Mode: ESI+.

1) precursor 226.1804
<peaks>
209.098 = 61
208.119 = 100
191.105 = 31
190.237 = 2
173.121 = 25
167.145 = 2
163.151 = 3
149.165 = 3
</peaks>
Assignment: Tentative composition C13H24NO2+. A better scan would help confirm this. Some main peaks are unassigned, so the spectrum may be mixed. Retention time: 1470 s.

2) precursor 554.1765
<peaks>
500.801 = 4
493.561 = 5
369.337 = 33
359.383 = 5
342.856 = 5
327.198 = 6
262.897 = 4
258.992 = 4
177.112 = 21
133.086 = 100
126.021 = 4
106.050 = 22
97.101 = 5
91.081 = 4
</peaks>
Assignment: Fragments with one fitting formula: 133.086 C6H13O3+, 106.050 C3H8NO3+. No formula scored well. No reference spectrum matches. Retention time: 1415 s.

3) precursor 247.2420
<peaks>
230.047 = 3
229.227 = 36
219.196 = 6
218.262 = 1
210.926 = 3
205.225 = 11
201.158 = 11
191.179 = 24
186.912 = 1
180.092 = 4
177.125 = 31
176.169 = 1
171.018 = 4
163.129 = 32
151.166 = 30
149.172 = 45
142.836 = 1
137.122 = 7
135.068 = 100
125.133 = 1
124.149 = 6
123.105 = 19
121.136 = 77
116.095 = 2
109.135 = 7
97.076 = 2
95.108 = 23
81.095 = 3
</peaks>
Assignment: The ion is C18H31+. A better scan would help confirm this. Some main peaks are unassigned, so the spectrum may be mixed. Retention time: 1451 s.

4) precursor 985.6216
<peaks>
899.521 = 3
881.516 = 23
863.504 = 61
661.486 = 1
615.256 = 7
602.271 = 4 <C21H50NO14P2+>
597.243 = 28
584.260 = 26 <C21H48NO13P2+>
566.250 = 8 <C21H46NO12P2+>
559.229 = 11
541.219 = 11
531.083 = 1
504.306 = 46 <C23H48NNaO7P+>
484.499 = 2
465.238 = 2
461.264 = 100
443.254 = 16
397.875 = 2
348.993 = 2
341.306 = 15
330.983 = 3
317.999 = 5
299.989 = 3
292.968 = 2
192.091 = 1
154.888 = 1
145.998 = 2
106.886 = 2
</peaks>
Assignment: Likely the lipid LPE 18:0 (C23H48NO7P, [2M+Na]+). This ion alone may not settle the call. (p = 0.75). Retention time: 1366 s.

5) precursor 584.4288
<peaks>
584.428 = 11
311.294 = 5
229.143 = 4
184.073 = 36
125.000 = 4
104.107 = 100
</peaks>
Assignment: Fragments with one fitting formula: 104.107 C5H14NO+. Ranked ion formulas (unconfirmed): C29H63NO8P+, score 0.44. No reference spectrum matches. Retention time: 1493 s.

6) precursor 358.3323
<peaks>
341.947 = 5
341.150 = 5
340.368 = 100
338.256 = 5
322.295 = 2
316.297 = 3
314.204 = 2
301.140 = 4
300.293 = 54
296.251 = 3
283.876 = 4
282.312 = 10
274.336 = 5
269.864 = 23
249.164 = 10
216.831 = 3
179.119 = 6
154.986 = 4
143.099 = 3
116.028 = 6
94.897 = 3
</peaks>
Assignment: The ion is C21H44NO3+. A better scan would help confirm this. Some main peaks are unassigned, so the spectrum may be mixed. Retention time: 1505 s.

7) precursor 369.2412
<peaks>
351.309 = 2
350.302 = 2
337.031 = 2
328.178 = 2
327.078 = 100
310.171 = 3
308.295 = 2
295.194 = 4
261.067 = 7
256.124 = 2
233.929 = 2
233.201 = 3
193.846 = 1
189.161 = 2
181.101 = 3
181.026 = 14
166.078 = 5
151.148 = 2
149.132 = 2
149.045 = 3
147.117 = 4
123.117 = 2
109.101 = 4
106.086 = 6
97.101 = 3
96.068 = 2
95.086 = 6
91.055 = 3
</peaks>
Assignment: Fragments with one fitting formula: 106.086 C4H12NO2+, 95.086 C7H11+. No formula scored well. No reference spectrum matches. Retention time: 1401 s.

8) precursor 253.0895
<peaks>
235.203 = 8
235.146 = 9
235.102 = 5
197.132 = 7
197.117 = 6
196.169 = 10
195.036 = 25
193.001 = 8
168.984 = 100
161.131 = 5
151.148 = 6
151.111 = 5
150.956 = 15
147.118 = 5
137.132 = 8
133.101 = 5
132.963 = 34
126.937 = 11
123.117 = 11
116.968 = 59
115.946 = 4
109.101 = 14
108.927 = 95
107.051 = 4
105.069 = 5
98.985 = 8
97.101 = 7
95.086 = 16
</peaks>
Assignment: Fragments with one fitting formula: 133.101 C10H13+, 123.117 C9H15+, 109.101 C8H13+, 97.101 C7H13+, 95.086 C7H11+. No formula scored well. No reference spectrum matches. Retention time: 1465 s.

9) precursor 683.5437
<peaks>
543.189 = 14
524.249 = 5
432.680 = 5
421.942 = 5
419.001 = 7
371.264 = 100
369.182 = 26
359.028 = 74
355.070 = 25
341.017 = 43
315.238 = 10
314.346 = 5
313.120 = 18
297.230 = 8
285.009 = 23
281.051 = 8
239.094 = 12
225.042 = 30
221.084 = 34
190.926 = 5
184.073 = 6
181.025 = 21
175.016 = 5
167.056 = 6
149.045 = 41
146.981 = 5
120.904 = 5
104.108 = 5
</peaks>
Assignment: Likely siloxane background ion. (p = 0.95). Retention time: 1393 s.

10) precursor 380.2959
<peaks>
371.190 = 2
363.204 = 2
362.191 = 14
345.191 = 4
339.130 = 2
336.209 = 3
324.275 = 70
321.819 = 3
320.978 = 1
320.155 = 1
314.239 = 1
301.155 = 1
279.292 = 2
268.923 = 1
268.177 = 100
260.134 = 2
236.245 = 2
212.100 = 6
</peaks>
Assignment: The ion is C26H38NO+. A better scan would help confirm this. Retention time: 1507 s.

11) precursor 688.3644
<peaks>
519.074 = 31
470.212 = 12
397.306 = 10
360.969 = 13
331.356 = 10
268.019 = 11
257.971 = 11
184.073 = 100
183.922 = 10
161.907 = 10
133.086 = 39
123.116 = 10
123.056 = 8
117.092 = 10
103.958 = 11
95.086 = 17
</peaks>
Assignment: Fragments with one fitting formula: 133.086 C6H13O3+, 117.092 C6H13O2+, 95.086 C7H11+. No formula scored well. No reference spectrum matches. Retention time: 1427 s.

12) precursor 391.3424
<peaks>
262.207 = 2
212.867 = 2
167.091 = 18 <C6H15O5+>
167.035 = 8
166.859 = 2
149.081 = 36 <C6H13O4+>
149.023 = 100
133.086 = 26
131.070 = 48 <C6H11O3+>
119.070 = 11 <C5H11O3+>
115.075 = 13 <C6H11O2+>
113.060 = 3
105.055 = 3
101.060 = 18 <C5H9O2+>
97.101 = 6 <C7H13+>
93.055 = 10 <C3H9O3+>
</peaks>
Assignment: Likely formula C22H46O5 ([M+H]+, ion C22H47O5+). (p = 0.88). Retention time: 1489 s.
Possible structures for C22H46O5 [M+H]+ (probability): CC(C)CCCC(C)CCCC(C)CCCOCC(O)COCC(O)CO 28% | 3-(3-hexadecoxy-2-hydroxypropoxy)propane-1,2-diol, CCCCCCCCCCCCCCCCOCC(O)COCC(O)CO 13% | CCCCC(CC)COCC(O)COCC(O)COCC(CC)CCCC 7% | none of these 52%

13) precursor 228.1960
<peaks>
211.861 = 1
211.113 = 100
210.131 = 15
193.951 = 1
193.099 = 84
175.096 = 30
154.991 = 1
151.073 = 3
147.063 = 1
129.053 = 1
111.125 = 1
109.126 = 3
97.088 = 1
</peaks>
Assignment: Tentative composition C13H26NO2+. A better scan would help confirm this. Some main peaks are unassigned, so the spectrum may be mixed. Retention time: 1468 s.

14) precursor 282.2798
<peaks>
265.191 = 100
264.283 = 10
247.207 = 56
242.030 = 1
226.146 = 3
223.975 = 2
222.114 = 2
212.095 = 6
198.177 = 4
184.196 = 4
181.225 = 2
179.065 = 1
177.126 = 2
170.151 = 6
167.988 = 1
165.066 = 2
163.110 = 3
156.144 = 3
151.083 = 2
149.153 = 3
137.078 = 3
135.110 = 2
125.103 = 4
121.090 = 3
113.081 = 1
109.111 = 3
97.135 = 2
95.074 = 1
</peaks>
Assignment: Tentative composition C18H36NO+. Some main peaks are unassigned, so the spectrum may be mixed. Retention time: 1456 s.

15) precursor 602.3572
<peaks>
602.356 = 100 <C34H49N3NaO5+ precursor>
515.311 = 1
384.190 = 22 <C19H27N3NaO4+>
241.156 = 3 <C15H22NaO+>
219.174 = 16 <C15H23O+ (*Cc1cc(C(C)(C)C)c(O)c(C(C)(C)C)c1)>
166.022 = 26 <C4H5N3NaO3+>
</peaks>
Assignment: Likely Cn1c(=O)n(Cc2cc(C(C)(C)C)c(O)c(C(C)(C)C)c2)c(=O)n(Cc2cc(C(C)(C)C)c(O)c(C(C)(C)C)c2)c1=O (C34H49N3O5, [M+Na]+). Likely class: Benzene and substituted derivatives. (p = 0.77). Retention time: 1433 s.
Possible structures for C34H49N3O5 [M+Na]+ (probability): Cn1c(=O)n(Cc2cc(C(C)(C)C)c(O)c(C(C)(C)C)c2)c(=O)n(Cc2cc(C(C)(C)C)c(O)c(C(C)(C)C)c2)c1=O 77% | none of these 23%

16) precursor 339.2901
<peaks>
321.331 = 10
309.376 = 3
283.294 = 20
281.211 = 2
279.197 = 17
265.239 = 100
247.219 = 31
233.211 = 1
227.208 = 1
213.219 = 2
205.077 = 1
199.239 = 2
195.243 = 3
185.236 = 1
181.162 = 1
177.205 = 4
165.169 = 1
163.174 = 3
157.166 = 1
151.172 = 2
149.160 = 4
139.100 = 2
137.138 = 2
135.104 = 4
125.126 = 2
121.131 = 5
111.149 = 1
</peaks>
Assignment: The ion is C21H39O3+. A better scan would help confirm this. Some main peaks are unassigned, so the spectrum may be mixed. Retention time: 1435 s.

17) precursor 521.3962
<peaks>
462.204 = 15
461.210 = 11
407.672 = 6
334.338 = 5
298.265 = 6
283.266 = 7
265.213 = 6 <C12H29N2O4+>
265.000 = 38
233.185 = 5 <C11H25N2O3+>
222.976 = 10
194.156 = 7
184.073 = 27 <C9H12O4+•>
131.085 = 9 <C10H11+>
117.070 = 100 <C9H9+>
116.104 = 5
105.034 = 6 <C7H5O+>
104.107 = 17 <C5H14NO+>
95.087 = 5 <C7H11+>
91.055 = 24 <C7H7+>
</peaks>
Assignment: Tentative composition C30H53N2O5+. This spectrum alone may not be enough to confirm it. (p = 0.56). Retention time: 1398 s.

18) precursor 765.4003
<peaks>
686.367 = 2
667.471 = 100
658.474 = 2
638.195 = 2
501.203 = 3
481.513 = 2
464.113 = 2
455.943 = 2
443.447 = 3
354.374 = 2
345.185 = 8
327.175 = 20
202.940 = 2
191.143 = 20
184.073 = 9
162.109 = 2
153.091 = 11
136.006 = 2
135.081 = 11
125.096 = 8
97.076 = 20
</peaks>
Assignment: Fragments with one fitting formula: 135.081 C9H11O+, 97.076 C5H9N2+. No formula scored well. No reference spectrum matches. Retention time: 1418 s.

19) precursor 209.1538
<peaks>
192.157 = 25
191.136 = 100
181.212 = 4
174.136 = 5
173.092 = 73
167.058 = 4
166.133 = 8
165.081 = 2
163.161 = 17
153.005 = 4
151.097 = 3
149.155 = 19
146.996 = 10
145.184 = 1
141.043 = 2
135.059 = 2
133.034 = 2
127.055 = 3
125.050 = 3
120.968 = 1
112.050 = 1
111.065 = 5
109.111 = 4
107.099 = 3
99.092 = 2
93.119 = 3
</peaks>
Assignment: The ion is C13H21O2+. A better scan would help confirm this. Some main peaks are unassigned, so the spectrum may be mixed. Retention time: 1476 s.

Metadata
Sample origin: Homo sapiens
Mass spectrometer: LTQ Orbitrap Velos
Study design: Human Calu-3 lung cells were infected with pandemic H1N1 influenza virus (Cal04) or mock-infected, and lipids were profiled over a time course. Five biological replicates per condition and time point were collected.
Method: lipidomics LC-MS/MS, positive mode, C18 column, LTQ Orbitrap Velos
Strain: Calu-3
Extract: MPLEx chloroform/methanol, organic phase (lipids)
Material: cultured lung cells, lipid extract
Time: 36 h
Treatment: mock infection
Dataset: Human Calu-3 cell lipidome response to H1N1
